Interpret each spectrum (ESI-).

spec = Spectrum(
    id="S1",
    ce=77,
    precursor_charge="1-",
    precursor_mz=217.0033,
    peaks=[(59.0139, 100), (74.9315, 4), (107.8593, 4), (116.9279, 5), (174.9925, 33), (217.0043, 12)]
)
Mass differences fit C2H2O to 174.9925. No confident formula. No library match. Observed at 12.1 min.

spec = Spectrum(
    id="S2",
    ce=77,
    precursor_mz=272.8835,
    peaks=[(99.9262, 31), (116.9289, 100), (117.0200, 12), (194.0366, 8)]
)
Reads as inorganic or metal-containing ion. This scan alone may not settle the call. Observed at 12.0 min.

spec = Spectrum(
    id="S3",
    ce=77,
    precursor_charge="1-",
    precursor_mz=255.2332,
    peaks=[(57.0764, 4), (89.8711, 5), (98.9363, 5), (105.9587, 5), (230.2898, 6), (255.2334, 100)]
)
Composition C16H31O2-; not identified further. Observed at 12.1 min.

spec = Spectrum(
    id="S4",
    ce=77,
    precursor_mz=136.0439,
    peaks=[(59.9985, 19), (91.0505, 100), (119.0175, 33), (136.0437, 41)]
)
Tentative composition C4H10NO2S-. Observed at 12.1 min.

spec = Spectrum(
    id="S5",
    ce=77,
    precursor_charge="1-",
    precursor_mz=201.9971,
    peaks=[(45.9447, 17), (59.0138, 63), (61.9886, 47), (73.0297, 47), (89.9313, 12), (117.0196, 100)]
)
No confident formula. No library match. Observed at 12.1 min.

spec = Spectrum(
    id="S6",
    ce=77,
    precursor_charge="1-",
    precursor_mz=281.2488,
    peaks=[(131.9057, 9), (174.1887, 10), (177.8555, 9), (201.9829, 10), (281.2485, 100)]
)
Composition C18H33O2-; not identified further. Observed at 12.0 min.

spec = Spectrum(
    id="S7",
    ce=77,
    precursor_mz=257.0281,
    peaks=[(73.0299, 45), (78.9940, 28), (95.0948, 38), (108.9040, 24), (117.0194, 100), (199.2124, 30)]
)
No confident formula. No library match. Observed at 12.1 min.

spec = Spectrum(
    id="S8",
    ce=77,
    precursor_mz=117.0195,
    peaks=[(73.0296, 100, "C3H5O2- loss of CO2"), (99.0088, 9, "C4H3O3- loss of H2O"), (99.9260, 20), (117.0197, 39, "C4H5O4- precursor")]
)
Tentatively Succinic acid, O=C(O)CCC(=O)O (C4H6O4, [M-H]-). Observed at 12.2 min.
Candidates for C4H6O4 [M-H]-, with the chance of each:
Succinic acid, O=C(O)CCC(=O)O, p=60%
something else, p=40%

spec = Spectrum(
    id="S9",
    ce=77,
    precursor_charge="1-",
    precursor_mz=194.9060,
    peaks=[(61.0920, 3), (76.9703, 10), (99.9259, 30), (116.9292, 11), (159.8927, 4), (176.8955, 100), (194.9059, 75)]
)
Reads as inorganic or metal-containing ion. Observed at 12.1 min.

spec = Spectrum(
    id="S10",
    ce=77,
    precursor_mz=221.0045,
    peaks=[(139.0013, 100, "C4H2F3O2- loss of C2HF3"), (178.9834, 24), (217.2783, 15)]
)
Tentative composition C6H3F6O2-. Observed at 12.1 min.

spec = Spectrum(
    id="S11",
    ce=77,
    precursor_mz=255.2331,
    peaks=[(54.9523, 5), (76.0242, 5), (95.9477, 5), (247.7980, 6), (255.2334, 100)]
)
Composition C16H31O2-; not identified further. Observed at 12.0 min.

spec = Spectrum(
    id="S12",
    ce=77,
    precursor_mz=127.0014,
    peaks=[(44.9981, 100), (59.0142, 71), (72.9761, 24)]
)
Likely salt cluster ion: C3H4O4Na-. This scan alone may not settle the call. Observed at 12.0 min.

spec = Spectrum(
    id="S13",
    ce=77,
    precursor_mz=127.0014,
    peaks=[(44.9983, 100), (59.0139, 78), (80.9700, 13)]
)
Likely salt cluster ion: C3H4O4Na-. This scan alone may not settle the call. Observed at 12.1 min.

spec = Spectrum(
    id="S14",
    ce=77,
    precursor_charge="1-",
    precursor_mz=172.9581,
    peaks=[(47.9924, 6), (76.9700, 30, "CHO2S- loss of CH4O3S"), (154.9477, 100, "C2H3O4S2- loss of H2O")]
)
Tentative composition C2H5O5S2-. This scan alone may not settle the call. Observed at 12.1 min.

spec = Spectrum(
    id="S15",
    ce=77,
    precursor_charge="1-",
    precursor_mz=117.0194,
    peaks=[(73.0296, 100, "C3H5O2- loss of CO2"), (99.0090, 10, "C4H3O3- loss of H2O"), (117.0196, 40, "C4H5O4- precursor")]
)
Tentatively Succinic acid, O=C(O)CCC(=O)O or a related isomer (C4H6O4, [M-H]-). Observed at 12.1 min.
Candidates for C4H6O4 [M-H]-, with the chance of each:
Succinic acid, O=C(O)CCC(=O)O, p=44%
something else, p=56%

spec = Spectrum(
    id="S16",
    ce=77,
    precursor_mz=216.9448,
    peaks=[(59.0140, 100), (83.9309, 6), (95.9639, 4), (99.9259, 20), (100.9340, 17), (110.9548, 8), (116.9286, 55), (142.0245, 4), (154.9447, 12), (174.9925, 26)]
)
Reads as inorganic or metal-containing ion. The spectrum may be mixed. Observed at 12.0 min.

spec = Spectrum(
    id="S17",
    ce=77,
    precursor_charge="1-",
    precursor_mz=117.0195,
    peaks=[(73.0296, 100, "C3H5O2- loss of CO2"), (99.0089, 9, "C4H3O3- loss of H2O"), (99.9259, 11), (117.0196, 40, "C4H5O4- precursor")]
)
Tentatively Succinic acid, O=C(O)CCC(=O)O (C4H6O4, [M-H]-). Observed at 12.1 min.
Candidates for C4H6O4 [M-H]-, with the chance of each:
Succinic acid, O=C(O)CCC(=O)O, p=60%
something else, p=40%

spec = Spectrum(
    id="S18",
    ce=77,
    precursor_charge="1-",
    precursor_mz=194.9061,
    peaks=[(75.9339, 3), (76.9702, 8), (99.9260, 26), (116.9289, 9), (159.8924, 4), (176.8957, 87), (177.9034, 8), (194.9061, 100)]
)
Reads as inorganic or metal-containing ion. Observed at 12.1 min.

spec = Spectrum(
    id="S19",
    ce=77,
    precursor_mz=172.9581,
    peaks=[(67.0348, 11), (69.9513, 8), (76.9702, 27, "CHO2S- loss of CH4O3S"), (154.9475, 100, "C2H3O4S2- loss of H2O")]
)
Tentative composition C2H5O5S2-. This scan alone may not settle the call. Observed at 12.1 min.

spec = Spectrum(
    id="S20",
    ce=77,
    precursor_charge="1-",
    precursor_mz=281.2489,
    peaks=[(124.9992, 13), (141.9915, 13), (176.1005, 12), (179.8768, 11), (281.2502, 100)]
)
Composition C18H33O2-; not identified further. Observed at 12.1 min.

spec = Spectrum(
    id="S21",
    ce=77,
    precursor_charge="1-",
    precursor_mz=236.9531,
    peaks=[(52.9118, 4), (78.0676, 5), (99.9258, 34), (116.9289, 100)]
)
Reads as inorganic or metal-containing ion. Observed at 12.1 min.

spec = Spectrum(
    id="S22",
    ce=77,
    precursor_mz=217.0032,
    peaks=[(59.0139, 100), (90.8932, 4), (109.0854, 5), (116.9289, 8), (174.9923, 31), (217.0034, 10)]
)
Mass differences fit C2H2O to 174.9923. No confident formula. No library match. Observed at 12.1 min.

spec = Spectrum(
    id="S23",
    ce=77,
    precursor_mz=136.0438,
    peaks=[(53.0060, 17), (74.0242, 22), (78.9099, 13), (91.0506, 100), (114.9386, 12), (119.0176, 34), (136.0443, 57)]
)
Tentative composition C4H10NO2S-. Observed at 12.1 min.

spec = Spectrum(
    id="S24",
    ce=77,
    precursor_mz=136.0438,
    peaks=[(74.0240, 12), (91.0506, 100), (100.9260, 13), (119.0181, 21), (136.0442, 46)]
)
Tentative composition C4H10NO2S-. Observed at 12.0 min.

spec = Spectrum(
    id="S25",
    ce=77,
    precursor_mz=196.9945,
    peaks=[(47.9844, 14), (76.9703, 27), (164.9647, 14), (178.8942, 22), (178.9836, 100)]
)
Reads as inorganic or metal-containing ion. This scan alone may not settle the call. Observed at 12.1 min.

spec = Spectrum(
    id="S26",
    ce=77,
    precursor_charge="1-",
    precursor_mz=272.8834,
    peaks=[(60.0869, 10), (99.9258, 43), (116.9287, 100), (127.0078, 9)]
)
Reads as inorganic or metal-containing ion. Observed at 12.1 min.

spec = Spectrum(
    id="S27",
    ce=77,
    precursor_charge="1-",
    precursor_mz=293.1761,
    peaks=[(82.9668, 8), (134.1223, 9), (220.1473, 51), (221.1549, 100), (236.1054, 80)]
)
Candidate ion formulas, none certain: C17H25O4- (score 0.87, explains 82%). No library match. Observed at 12.2 min.

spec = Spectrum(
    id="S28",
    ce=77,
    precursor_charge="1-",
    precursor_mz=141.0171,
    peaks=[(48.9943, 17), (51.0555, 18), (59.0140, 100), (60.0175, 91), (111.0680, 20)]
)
No confident formula. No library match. Observed at 12.1 min.

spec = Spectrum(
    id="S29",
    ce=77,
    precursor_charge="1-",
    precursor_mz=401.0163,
    peaks=[(78.9591, 100, "O3P-"), (158.9258, 29), (207.7852, 19), (276.9495, 19), (297.2888, 17)]
)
[M-H]- of C10H16N2O11P2; probably TDP, Cc1cn(C2CC(O)C(COP(=O)(O)OP(=O)(O)O)O2)c(=O)[nH]c1=O or a near isomer. Observed at 12.1 min.
Candidates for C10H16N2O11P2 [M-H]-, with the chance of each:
TDP, Cc1cn(C2CC(O)C(COP(=O)(O)OP(=O)(O)O)O2)c(=O)[nH]c1=O, p=48%
Thymidine-3',5'-diphosphate, Cc1cn(C2CC(OP(=O)(O)O)C(COP(=O)(O)O)O2)c(=O)[nH]c1=O, p=14%
Cc1cn(C2CC(OP(=O)(O)OP(=O)(O)O)C(CO)O2)c(=O)[nH]c1=O, p=14%
something else, p=24%

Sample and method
Species: Escherichia coli
Acquired on: Thermo Orbitrap Exploris 240
Material: bacterial cell pellet
Dose: 4x MIC
Time: 4 h
Strain: clinical isolate
Data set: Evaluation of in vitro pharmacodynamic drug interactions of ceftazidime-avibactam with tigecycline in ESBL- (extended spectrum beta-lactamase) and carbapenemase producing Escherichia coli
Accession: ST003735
